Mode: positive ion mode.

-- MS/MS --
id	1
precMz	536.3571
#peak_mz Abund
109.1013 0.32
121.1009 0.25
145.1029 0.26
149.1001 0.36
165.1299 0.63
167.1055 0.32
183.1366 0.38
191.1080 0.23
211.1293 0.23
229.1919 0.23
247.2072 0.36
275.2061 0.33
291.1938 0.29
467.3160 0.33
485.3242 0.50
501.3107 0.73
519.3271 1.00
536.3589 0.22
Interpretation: Ion formula probably C30H50NO7+. Estimated probability 0.54. Retention 4.7 min.
Fragment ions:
  m/z 109.1013 C8H13+
  m/z 167.1055 C10H15O2+
  m/z 183.1366 C11H19O2+
  m/z 191.1080 C12H15O2+
  m/z 229.1919 C17H25+
  m/z 247.2072 C17H27O+
  m/z 291.1938 C18H27O3+
  m/z 519.3271 C30H47O7+
  m/z 536.3589 precursor

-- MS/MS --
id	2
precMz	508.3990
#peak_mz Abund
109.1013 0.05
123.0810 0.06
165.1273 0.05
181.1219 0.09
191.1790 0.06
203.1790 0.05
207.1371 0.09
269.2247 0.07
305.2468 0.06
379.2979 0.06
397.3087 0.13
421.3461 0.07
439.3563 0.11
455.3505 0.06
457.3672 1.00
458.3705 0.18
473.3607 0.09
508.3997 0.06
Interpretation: Ion C30H54NO5+, likely [M+NH4]+ of C30H50O5; structure open. Retention 4.7 min.

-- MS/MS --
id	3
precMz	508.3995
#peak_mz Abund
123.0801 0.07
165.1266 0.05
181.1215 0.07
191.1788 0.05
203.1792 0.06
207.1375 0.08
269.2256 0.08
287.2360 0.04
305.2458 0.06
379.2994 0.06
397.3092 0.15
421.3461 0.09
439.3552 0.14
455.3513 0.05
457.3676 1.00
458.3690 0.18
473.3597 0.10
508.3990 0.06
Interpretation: Ion C30H54NO5+, likely [M+NH4]+ of C30H50O5; structure open. Retention 4.7 min.

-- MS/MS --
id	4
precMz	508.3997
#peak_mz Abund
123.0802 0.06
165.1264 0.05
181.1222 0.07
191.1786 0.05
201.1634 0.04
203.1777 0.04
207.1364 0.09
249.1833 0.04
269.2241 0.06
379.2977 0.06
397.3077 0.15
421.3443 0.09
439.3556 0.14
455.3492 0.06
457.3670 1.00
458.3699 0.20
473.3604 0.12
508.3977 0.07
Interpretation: Ion C30H54NO5+, likely [M+NH4]+ of C30H50O5; structure open. Retention 4.7 min.

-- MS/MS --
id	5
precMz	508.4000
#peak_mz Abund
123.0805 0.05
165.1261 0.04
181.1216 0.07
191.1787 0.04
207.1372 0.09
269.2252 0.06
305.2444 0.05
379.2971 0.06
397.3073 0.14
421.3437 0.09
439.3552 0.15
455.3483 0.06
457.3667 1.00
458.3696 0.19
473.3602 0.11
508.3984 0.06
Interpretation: Ion C30H54NO5+, likely [M+NH4]+ of C30H50O5; structure open. Retention 4.7 min.

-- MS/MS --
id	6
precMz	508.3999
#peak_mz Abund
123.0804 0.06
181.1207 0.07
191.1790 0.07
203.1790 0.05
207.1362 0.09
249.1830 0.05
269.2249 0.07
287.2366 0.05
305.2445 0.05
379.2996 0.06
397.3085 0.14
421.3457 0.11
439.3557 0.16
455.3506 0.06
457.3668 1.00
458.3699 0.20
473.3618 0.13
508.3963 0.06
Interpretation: Ion C30H54NO5+, likely [M+NH4]+ of C30H50O5; structure open. Retention 4.7 min.

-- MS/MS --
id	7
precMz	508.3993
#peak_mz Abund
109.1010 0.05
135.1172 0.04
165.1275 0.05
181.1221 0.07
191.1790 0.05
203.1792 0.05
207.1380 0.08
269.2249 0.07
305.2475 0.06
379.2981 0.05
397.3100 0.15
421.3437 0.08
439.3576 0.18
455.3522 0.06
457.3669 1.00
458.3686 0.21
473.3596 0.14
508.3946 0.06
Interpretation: Ion C30H54NO5+, likely [M+NH4]+ of C30H50O5; structure open. Retention 4.7 min.

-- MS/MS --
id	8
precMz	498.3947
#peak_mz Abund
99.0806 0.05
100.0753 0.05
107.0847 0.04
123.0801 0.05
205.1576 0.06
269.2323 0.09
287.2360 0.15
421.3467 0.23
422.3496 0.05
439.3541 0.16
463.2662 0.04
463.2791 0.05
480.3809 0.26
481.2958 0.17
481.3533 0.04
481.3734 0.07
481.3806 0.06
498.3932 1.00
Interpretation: Ion formula probably C32H52NO3+. Estimated probability 0.56. Retention 4.8 min.
Fragment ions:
  m/z 99.0806 C6H11O+
  m/z 100.0753 C5H10NO+
  m/z 107.0847 C8H11+
  m/z 123.0801 C8H11O+
  m/z 205.1576 C14H21O+
  m/z 287.2360 C20H31O+
  m/z 421.3467 C30H45O+
  m/z 439.3541 C30H47O2+
  m/z 480.3809 C32H50NO2+
  m/z 498.3932 precursor

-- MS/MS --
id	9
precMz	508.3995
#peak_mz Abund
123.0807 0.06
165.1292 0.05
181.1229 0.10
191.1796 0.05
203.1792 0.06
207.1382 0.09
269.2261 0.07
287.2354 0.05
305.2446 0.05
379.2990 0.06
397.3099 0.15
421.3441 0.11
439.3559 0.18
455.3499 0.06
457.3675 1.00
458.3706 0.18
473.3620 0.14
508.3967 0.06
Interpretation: Ion C30H54NO5+, likely [M+NH4]+ of C30H50O5; structure open. Retention 4.8 min.

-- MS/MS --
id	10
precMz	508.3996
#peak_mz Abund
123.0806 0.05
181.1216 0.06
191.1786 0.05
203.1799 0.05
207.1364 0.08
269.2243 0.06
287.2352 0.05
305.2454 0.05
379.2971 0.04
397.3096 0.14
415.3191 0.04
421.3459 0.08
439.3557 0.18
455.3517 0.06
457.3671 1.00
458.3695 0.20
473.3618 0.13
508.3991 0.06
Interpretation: Ion C30H54NO5+, likely [M+NH4]+ of C30H50O5; structure open. Retention 4.8 min.

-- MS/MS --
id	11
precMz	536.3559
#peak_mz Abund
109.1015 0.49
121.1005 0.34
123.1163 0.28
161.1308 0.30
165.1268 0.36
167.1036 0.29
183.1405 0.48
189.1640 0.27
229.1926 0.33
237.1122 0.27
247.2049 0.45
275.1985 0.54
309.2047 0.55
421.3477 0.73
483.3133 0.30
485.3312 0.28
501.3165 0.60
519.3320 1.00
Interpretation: Losses from the precursor: NH3 to 519.3320, H2O + NH3 to 501.3165. Low-mass fragments fit 109.1015 C8H13+. Ranked ion formulas (unconfirmed): C25H50N3O9+, score 0.17. Retention 4.8 min.

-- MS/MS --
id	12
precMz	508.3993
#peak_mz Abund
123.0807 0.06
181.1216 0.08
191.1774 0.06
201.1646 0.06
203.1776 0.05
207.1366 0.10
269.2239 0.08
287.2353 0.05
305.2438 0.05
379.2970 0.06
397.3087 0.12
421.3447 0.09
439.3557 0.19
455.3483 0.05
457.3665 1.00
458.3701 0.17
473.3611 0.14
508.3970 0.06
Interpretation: Ion C30H54NO5+, likely [M+NH4]+ of C30H50O5; structure open. Retention 4.8 min.

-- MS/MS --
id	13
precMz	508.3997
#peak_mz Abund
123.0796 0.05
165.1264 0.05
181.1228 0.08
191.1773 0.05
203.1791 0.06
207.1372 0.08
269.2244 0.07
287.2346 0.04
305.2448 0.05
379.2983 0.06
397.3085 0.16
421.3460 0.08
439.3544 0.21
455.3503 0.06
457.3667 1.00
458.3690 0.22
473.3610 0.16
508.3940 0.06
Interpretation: Ion C30H54NO5+, likely [M+NH4]+ of C30H50O5; structure open. Retention 4.8 min.

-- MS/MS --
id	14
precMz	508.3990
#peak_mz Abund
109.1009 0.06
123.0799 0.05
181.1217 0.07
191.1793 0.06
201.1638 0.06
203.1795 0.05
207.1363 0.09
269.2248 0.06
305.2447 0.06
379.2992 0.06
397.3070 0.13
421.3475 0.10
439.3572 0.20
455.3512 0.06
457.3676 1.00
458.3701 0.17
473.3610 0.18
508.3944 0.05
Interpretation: Ion C30H54NO5+, likely [M+NH4]+ of C30H50O5; structure open. Retention 4.8 min.

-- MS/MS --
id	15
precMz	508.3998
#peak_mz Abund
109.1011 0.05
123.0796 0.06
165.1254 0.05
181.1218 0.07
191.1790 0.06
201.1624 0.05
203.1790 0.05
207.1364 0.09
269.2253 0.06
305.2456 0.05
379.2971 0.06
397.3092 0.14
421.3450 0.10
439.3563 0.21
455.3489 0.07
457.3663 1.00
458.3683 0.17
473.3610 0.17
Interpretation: Ion C30H54NO5+, likely [M+NH4]+ of C30H50O5; structure open. Retention 4.8 min.

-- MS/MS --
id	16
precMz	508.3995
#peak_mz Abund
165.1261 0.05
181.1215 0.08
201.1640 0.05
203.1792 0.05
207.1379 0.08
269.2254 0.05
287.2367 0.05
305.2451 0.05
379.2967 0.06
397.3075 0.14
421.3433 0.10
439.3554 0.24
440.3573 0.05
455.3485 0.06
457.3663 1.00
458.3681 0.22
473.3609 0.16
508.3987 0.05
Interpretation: Ion C30H54NO5+, likely [M+NH4]+ of C30H50O5; structure open. Retention 4.8 min.

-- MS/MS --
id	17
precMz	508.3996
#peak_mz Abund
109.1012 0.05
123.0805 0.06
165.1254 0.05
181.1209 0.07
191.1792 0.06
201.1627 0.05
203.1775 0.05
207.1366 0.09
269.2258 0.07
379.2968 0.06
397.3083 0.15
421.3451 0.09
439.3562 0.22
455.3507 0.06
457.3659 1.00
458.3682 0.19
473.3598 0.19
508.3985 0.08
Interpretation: Ion C30H54NO5+, likely [M+NH4]+ of C30H50O5; structure open. Retention 4.8 min.

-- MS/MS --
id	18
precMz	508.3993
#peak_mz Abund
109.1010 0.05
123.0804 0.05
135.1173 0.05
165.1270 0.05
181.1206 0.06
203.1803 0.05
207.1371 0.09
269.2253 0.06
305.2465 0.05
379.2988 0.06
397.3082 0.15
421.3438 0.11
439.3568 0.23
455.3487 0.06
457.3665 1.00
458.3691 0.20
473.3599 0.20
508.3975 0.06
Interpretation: Ion C30H54NO5+, likely [M+NH4]+ of C30H50O5; structure open. Retention 4.8 min.

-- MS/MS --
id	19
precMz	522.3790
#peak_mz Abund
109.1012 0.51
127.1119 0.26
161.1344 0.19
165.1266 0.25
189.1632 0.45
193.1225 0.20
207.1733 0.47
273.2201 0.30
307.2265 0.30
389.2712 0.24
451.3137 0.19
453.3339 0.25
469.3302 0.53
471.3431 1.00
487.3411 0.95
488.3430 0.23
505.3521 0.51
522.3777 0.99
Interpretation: Composition C30H52NO6+; not identified further. Estimated probability 0.97. Retention 4.8 min.
Fragment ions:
  m/z 109.1012 C8H13+
  m/z 127.1119 C8H15O+
  m/z 165.1266 C11H17O+
  m/z 193.1225 C12H17O2+
  m/z 207.1733 C14H23O+
  m/z 273.2201 C19H29O+
  m/z 307.2265 C19H31O3+
  m/z 469.3302 C30H45O4+
  m/z 487.3411 C30H47O5+
  m/z 505.3521 C30H49O6+
  m/z 522.3777 precursor

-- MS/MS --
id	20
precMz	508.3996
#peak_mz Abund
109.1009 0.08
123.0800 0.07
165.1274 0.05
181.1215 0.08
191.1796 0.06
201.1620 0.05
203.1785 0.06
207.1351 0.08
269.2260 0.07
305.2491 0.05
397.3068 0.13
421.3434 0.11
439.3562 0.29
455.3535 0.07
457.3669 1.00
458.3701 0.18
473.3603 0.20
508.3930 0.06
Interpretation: Ion C30H54NO5+, likely [M+NH4]+ of C30H50O5; structure open. Retention 4.8 min.

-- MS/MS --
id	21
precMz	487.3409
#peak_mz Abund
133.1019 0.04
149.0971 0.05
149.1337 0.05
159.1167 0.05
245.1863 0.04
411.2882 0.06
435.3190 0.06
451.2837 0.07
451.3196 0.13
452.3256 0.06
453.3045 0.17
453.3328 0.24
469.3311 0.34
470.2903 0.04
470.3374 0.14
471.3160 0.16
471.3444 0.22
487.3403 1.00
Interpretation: Composition C30H47O5+; not identified further. Retention 4.9 min.

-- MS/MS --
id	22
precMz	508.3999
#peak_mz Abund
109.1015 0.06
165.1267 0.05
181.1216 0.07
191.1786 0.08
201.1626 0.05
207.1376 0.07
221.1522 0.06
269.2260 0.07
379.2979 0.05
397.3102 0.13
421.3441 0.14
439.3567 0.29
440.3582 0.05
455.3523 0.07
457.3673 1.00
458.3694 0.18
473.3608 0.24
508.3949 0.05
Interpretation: Ion C30H54NO5+, likely [M+NH4]+ of C30H50O5; structure open. Retention 4.9 min.

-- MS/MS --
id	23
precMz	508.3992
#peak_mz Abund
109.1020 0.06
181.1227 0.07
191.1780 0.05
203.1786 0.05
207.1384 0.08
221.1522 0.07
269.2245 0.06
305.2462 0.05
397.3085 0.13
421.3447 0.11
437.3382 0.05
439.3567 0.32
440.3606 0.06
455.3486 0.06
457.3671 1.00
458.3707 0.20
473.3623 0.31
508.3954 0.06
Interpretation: Ion C30H54NO5+, likely [M+NH4]+ of C30H50O5; structure open. Retention 4.9 min.

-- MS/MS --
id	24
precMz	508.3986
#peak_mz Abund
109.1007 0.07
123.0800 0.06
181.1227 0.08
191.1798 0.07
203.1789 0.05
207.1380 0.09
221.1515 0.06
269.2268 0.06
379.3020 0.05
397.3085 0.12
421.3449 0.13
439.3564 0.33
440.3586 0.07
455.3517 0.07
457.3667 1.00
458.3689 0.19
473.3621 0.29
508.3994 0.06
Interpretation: Ion C30H54NO5+, likely [M+NH4]+ of C30H50O5; structure open. Retention 4.9 min.

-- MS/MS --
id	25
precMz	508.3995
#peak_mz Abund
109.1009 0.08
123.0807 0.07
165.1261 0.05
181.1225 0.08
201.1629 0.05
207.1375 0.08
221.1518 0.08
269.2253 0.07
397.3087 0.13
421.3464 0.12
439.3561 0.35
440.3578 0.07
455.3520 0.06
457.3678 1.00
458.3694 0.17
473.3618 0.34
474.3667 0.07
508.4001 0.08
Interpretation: Ion C30H54NO5+, likely [M+NH4]+ of C30H50O5; structure open. Retention 4.9 min.

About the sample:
Source: Euphorbia fiherenensis
Instrument: Maxis II q-TOF
Study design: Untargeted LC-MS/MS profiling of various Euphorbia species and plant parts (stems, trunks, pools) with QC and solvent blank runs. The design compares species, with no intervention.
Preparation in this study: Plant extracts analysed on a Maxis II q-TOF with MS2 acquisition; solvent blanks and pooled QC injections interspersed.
Data set: Various plant parts
